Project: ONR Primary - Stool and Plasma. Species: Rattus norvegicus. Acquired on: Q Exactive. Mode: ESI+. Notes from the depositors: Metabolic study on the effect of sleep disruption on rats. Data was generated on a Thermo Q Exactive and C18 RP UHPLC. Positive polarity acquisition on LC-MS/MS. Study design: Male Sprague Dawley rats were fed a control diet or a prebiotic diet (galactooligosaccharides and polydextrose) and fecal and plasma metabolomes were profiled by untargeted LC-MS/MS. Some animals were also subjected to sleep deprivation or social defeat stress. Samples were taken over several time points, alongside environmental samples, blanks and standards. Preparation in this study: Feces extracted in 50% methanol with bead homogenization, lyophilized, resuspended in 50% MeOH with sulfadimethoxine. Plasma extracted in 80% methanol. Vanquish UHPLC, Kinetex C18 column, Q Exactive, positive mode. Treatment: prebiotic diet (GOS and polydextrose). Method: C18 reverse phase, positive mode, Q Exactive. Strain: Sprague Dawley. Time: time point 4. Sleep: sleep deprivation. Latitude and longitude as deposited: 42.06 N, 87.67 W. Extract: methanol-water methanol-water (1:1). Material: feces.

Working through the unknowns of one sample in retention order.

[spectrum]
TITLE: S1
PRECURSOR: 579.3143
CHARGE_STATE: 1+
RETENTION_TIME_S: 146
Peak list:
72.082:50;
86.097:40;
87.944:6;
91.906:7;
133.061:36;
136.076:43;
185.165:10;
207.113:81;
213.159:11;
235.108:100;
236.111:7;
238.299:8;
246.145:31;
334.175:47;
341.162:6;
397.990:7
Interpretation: Best ion formula, uncertain: C30H44N4NaO6+. This ion alone may not settle the call. Estimated probability 0.66.

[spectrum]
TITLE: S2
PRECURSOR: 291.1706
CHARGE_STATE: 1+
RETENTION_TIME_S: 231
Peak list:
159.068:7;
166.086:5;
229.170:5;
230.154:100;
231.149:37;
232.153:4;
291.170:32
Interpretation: Best ion formula, uncertain: C19H24NaO+. This ion alone may not settle the call. Some main peaks are unassigned, so the spectrum may be mixed.

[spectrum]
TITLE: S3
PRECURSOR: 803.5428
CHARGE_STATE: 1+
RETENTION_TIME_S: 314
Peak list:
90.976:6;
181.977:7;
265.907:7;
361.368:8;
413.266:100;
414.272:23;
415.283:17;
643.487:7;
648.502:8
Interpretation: The ion is C48H76NaO8+. A better scan would help confirm this. Estimated probability 0.94.

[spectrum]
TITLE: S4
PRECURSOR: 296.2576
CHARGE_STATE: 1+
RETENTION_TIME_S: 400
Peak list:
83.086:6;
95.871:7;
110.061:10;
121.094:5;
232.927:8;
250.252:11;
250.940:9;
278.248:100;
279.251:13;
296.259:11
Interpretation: The ion is C18H34NO2+. A better scan would help confirm this. Estimated probability 0.94.
